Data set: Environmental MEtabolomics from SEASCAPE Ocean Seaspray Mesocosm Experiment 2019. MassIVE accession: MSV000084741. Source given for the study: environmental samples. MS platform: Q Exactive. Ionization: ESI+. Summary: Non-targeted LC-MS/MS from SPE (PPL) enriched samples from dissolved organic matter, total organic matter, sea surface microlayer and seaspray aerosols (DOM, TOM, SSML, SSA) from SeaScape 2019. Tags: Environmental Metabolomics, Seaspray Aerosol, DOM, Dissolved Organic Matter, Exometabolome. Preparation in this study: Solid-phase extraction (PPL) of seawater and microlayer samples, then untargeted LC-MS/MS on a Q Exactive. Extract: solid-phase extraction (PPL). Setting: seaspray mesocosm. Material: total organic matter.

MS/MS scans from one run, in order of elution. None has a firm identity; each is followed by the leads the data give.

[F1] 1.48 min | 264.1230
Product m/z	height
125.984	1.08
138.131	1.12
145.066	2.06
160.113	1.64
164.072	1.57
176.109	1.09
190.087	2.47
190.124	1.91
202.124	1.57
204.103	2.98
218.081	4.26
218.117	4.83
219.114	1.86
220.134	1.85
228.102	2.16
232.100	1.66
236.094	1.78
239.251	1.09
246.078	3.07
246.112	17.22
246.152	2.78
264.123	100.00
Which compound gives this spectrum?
C14H18NO4+; most likely C14H17NO4 as [M+H]+. No structure assigned. A better scan would help confirm this.
Peak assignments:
264.123: precursor
246.112: C14H16NO3+ (H2O lost)
228.102: C14H14NO2+ (2 H2O lost)
218.117: C13H16NO2+ (CH2O2 lost)
218.081: C12H12NO3+ (C2H6O lost)
190.087: C11H12NO2+ (C3H6O2 lost)
164.072: C9H10NO2+

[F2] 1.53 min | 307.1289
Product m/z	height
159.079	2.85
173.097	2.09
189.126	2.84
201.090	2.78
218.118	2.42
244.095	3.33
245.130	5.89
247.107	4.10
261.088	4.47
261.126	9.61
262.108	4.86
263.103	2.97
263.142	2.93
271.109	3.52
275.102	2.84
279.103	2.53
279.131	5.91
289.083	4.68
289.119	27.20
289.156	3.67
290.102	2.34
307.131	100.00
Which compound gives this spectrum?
Neutral losses: H2O to 289.119, CH3NO to 262.108, C2H6O to 261.088, C2H4O2 to 247.107. No formula scored well. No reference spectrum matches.

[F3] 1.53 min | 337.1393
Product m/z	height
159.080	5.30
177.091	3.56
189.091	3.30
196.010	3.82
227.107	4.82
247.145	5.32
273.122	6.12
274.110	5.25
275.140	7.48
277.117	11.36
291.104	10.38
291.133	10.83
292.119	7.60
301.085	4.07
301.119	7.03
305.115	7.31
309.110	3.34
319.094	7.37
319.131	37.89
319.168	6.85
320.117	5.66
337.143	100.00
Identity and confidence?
Neutral losses: 2 H2O to 301.119, CH2O2 to 291.133, C2H4O2 to 277.117, CH2O2 + H2O to 273.122. No formula scored well. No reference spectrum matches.

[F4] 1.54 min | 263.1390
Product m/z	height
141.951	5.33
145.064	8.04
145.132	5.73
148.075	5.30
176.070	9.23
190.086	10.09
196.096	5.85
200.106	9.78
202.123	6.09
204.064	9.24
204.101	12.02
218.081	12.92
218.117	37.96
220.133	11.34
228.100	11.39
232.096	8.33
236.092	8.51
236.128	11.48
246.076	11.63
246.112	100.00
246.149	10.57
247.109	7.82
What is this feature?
Tentative composition C14H19N2O3+.
Peak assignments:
246.112: C14H16NO3+ (NH3 lost)
236.128: C13H18NO3+ (HCN lost)
220.133: C13H18NO2+ (HNCO lost)
218.117: C13H16NO2+ (CH3NO lost)
218.081: C12H12NO3+ (C2H7N lost)
204.101: C12H14NO2+ (C2H5NO lost)
204.064: C11H10NO3+ (C3H9N lost)
202.123: C13H16NO+ (CH3NO2 lost)
200.106: C13H14NO+ (CH5NO2 lost)
196.096: C10H14NO3+ (C4H5N lost)
190.086: C11H12NO2+ (C3H7NO lost)
176.070: C10H10NO2+ (C4H9NO lost)
148.075: C9H10NO+
145.064: C10H9O+

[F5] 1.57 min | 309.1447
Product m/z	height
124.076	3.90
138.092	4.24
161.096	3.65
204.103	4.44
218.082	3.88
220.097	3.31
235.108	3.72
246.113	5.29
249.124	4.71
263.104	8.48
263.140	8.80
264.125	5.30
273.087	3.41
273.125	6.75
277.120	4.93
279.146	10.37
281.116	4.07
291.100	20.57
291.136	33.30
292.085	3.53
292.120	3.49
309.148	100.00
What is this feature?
Neutral losses: CH4O to 277.120, CH2O2 to 263.140, C2H4O2 to 249.124, C3H9NO2 to 218.082. By mass alone: 138.092 C8H12NO+. No formula scored well. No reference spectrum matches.

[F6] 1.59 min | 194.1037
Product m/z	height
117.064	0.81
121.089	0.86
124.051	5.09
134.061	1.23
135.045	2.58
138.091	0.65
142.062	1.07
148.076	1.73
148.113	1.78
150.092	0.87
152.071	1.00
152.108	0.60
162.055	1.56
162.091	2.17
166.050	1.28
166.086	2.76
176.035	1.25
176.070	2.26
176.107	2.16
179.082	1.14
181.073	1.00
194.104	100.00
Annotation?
Tentative composition C8H12N5O+.

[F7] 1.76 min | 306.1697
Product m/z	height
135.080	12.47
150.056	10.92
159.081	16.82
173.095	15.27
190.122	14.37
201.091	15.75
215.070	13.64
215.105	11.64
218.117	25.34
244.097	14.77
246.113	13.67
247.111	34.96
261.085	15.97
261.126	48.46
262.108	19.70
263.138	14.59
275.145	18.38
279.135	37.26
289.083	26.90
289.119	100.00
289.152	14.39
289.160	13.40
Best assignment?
Tentative composition C17H24NO4+. Some main peaks are unassigned, so the spectrum may be mixed.

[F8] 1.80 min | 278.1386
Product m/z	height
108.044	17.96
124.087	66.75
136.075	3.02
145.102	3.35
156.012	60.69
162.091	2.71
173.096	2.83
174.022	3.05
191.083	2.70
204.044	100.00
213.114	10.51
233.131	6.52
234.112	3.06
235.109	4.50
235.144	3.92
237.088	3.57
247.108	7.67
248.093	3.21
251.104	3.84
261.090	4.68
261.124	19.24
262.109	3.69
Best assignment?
Tentative composition C15H20NO4+. The call may need more than this one scan. Some main peaks are unassigned, so the spectrum may be mixed.

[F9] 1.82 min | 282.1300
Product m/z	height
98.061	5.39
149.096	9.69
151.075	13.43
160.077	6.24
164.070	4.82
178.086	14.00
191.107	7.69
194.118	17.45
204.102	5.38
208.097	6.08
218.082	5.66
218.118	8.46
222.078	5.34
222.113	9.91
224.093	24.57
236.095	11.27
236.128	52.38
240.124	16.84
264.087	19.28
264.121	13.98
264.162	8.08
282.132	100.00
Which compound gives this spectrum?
By mass alone: 98.061 C5H8NO+. No formula scored well. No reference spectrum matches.

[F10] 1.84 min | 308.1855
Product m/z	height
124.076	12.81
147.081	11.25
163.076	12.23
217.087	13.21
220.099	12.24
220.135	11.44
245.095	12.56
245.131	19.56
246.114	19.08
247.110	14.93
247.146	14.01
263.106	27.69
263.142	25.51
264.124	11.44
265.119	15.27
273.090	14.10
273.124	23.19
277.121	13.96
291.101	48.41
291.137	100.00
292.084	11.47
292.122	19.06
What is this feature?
Likely metal adduct ion.

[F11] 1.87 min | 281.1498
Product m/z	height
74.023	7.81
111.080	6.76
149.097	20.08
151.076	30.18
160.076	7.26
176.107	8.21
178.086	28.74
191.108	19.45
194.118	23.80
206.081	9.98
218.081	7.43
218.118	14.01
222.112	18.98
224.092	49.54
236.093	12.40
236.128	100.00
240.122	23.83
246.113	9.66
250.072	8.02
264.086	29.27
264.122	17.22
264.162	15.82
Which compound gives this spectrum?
Tentative composition C14H21N2O4+. The call may need more than this one scan.
Peak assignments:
246.113: C14H16NO3+ (H2O + NH3 lost)
236.128: C13H18NO3+ (CH3NO lost)
236.093: C12H14NO4+ (C2H7N lost)
224.092: C11H14NO4+ (C3H7N lost)
222.112: C12H16NO3+ (C2H5NO lost)
218.118: C13H16NO2+ (CH5NO2 lost)
218.081: C12H12NO3+ (C2H9NO lost)
206.081: C11H12NO3+ (C3H9NO lost)
194.118: C11H16NO2+ (C3H5NO2 lost)
178.086: C10H12NO2+
176.107: C11H14NO+
160.076: C10H10NO+
151.076: C9H11O2+
149.097: C10H13O+
111.080: C7H11O+
74.023: C2H4NO2+

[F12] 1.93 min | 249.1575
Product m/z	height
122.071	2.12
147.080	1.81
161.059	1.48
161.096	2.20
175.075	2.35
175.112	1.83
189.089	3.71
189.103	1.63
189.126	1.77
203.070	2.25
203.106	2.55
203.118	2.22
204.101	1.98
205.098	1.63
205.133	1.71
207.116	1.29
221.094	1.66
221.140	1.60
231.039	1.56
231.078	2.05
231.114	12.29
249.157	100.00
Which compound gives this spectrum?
The ion is C12H22N2NaO2+. This ion alone may not settle the call.

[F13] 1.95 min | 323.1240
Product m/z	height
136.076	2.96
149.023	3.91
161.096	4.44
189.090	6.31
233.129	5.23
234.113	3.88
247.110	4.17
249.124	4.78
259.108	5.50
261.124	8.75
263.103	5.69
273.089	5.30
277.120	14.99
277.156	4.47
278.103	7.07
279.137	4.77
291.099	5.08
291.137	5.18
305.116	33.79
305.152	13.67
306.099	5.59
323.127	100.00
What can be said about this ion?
Neutral losses: CH3NO to 278.103, CH2O2 to 277.120, C2H4O2 to 263.103, CH2O2 + H2O to 259.108. By mass alone: 136.076 C8H10NO+. No formula scored well. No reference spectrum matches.

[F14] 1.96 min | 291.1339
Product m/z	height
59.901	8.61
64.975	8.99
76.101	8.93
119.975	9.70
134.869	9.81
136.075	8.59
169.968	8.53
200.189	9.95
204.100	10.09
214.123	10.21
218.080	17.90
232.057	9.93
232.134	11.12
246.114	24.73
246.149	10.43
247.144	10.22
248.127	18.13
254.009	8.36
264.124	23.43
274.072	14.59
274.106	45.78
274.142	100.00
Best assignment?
C15H19N2O4+; most likely C15H18N2O4 as [M+H]+. No structure assigned.

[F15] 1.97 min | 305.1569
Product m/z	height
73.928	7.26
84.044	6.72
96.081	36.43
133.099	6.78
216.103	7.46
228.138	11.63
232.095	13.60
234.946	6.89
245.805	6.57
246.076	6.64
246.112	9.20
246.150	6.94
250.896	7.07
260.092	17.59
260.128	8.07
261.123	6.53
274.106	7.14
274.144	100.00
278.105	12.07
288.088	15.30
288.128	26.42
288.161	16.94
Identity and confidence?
The ion is C12H26NaO7+. This ion alone may not settle the call. Some main peaks are unassigned, so the spectrum may be mixed.

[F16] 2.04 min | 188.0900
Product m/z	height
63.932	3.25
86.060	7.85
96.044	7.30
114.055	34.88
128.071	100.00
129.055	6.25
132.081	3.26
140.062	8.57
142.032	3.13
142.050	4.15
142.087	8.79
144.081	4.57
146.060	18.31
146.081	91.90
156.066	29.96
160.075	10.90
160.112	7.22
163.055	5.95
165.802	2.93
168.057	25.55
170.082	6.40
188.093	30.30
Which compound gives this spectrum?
C8H14NO4+; most likely C8H13NO4 as [M+H]+. No structure assigned.
Peak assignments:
188.093: precursor
170.082: C8H12NO3+ (H2O lost)
156.066: C7H10NO3+ (CH4O lost)
146.081: C6H12NO3+ (C2H2O lost)
142.087: C7H12NO2+ (CH2O2 lost)
142.050: C6H8NO3+ (C2H6O lost)
129.055: C6H9O3+ (C2H5NO lost)
128.071: C6H10NO2+ (C2H4O2 lost)
114.055: C5H8NO2+ (C3H6O2 lost)
96.044: C5H6NO+ (C3H8O3 lost)
86.060: C4H8NO+

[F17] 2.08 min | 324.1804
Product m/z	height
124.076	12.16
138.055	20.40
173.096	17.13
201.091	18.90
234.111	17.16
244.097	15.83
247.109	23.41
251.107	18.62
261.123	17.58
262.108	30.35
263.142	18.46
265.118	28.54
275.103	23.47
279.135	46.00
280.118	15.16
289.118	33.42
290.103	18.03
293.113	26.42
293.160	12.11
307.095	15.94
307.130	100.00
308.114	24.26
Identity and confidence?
Tentative composition C17H26NO5+. Some main peaks are unassigned, so the spectrum may be mixed.

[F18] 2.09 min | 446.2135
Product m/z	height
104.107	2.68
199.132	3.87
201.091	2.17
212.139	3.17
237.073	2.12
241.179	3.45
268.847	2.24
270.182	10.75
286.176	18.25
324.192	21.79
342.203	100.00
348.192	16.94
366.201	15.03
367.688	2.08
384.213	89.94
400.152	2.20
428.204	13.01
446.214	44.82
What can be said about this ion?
Neutral losses: C6H8O6 to 270.182. Ranked ion formulas (unconfirmed): C19H32N3O9+ (80% of fragment height). If right, neutral C19H31N3O9, [M+H]+. Assuming C19H32N3O9+: fragments: 384.213 C18H30N3O6+, 348.192 C18H26N3O4+, 342.203 C16H28N3O5+, 324.192 C16H26N3O4+, 286.176 C13H24N3O4+, 270.182 C13H24N3O3+. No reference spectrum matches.

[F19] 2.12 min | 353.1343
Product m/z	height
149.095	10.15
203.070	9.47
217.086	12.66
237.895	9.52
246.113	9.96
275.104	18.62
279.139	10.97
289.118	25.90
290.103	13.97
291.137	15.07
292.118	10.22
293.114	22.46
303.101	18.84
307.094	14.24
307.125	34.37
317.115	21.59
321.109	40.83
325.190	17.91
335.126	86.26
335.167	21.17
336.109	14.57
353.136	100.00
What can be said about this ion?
Tentative composition C16H21N2O7+.

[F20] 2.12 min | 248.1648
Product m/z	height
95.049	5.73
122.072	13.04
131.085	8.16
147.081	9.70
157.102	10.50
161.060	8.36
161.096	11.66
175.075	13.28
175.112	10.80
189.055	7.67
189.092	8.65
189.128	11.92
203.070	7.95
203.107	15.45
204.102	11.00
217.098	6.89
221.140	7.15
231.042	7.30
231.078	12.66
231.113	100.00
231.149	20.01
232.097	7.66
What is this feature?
Neutral losses: C2H7N to 203.107, C3H9NO2 to 157.102. By mass alone: 157.102 C12H13+, 95.049 C6H7O+. No formula scored well. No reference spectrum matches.

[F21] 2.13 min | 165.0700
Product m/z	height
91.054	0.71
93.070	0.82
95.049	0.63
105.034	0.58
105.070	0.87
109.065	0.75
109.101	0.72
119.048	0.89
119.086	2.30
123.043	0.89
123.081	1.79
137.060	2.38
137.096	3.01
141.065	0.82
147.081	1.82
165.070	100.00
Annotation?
No formula scored well. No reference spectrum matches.

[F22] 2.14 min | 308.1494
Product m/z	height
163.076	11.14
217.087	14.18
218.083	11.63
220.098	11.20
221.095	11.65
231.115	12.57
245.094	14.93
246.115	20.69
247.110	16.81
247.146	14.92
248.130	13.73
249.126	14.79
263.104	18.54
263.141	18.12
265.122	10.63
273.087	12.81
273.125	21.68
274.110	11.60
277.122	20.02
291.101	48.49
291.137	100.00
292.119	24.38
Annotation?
Reads as calcium adduct ion (CaC11H25N4O2Na+).
